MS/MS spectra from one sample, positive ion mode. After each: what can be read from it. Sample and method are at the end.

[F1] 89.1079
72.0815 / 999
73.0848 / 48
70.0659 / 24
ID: C4H13N2+; most likely C4H12N2 as [M+H]+. No structure assigned. Class: Organonitrogen compounds. Estimated probability 0.81. It comes off at 648 s. Energy setting: 30.
Peak assignments: 72.0815: C4H10N+ (loss of NH3)
Chance of each structure for C4H12N2 [M+H]+: Putrescine, NCCCCN 16% | 1,1-Dimethylethylenediamine, CN(C)CCN 5% | N-Ethylethylenediamine, CCNCCN 3% | not listed 76%

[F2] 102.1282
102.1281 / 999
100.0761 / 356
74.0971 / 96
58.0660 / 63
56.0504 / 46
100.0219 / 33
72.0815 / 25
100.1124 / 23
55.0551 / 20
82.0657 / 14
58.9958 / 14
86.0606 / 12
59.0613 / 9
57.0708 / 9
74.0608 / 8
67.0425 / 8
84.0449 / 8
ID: Ion formula probably C6H16N+. This spectrum alone may not be enough to confirm it. It comes off at 644 s. Energy setting: 30.

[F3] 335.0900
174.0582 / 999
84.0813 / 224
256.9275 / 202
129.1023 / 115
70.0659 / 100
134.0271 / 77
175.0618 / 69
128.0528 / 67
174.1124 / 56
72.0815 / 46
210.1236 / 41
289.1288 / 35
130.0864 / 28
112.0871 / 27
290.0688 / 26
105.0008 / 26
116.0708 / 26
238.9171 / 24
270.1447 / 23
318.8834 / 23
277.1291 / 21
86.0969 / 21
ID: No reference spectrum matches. Ranked ion formulas (unconfirmed): C12H19N2O7S+ (69% of fragment height). Small ions: 129.1023 C6H13N2O+, 84.0813 C5H10N+, 70.0659 C4H8N+. It comes off at 645 s. Energy setting: 30.

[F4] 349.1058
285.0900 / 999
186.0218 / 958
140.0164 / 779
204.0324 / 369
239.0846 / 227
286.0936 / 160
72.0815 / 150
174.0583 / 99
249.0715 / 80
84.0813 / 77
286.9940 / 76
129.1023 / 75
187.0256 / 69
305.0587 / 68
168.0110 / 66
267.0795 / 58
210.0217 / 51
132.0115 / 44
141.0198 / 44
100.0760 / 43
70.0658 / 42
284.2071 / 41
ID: Probably not a sample metabolite as such: iron adduct ion, FeC12H25N2O6+. Estimated probability 0.67. It comes off at 646 s. Energy setting: 30.

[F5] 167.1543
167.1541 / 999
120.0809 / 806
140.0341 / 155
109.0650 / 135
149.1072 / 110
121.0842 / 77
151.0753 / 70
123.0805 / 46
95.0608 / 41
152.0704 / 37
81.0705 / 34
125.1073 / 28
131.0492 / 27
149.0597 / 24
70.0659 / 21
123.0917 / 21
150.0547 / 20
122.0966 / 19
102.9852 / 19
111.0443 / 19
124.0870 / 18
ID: Ion formula probably C10H19N2+. This spectrum alone may not be enough to confirm it. It comes off at 648 s. Energy setting: 30.

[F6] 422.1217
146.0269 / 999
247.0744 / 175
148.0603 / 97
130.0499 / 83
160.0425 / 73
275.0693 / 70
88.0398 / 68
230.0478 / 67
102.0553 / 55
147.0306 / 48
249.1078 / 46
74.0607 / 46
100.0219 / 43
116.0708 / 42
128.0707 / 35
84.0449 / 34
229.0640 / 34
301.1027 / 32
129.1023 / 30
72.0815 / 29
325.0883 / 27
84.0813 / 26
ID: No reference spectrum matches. Ranked ion formulas (unconfirmed): C15H24N3O9S+ (96% of fragment height). Small ions: 130.0499 C5H8NO3+, 102.0553 C4H8NO2+, 88.0398 C3H6NO2+. It comes off at 645 s. Energy setting: 30.

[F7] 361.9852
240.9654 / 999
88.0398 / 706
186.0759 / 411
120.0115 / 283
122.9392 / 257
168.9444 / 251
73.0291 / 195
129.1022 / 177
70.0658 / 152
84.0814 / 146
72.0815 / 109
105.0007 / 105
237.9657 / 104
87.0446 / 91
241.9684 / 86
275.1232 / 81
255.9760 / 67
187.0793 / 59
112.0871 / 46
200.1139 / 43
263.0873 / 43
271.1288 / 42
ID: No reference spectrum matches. Ranked ion formulas (unconfirmed): C8H14NO9P2S+ (80% of fragment height). Small ions: 129.1022 C6H13N2O+, 88.0398 C3H6NO2+, 87.0446 C4H7O2+, 84.0814 C5H10N+, 73.0291 C3H5O2+, 72.0815 C4H10N+, 70.0658 C4H8N+. It comes off at 649 s. Energy setting: 30.

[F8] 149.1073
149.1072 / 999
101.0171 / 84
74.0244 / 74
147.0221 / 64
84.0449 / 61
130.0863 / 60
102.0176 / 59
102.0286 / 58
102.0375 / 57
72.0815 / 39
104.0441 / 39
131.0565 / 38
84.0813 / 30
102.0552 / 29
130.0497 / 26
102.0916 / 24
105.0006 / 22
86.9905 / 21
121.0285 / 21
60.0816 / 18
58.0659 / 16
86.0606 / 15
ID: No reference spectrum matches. No confident formula. Small ions: 84.0813 C5H10N+, 72.0815 C4H10N+. It comes off at 650 s. Energy setting: 30.

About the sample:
Source: Mus musculus gut microbiota
Instrument: Thermo Q Exactive Orbitrap
Dose: 4 g/L
Method: HILIC positive mode
Material: culture medium of fecal microbiota
Treatment: 13C-cellulose
Time: 24 h
Run details: chromatography: HILIC; SeQuant ZIC-HILIC (150 x 2.1mm, 5um)
Dataset: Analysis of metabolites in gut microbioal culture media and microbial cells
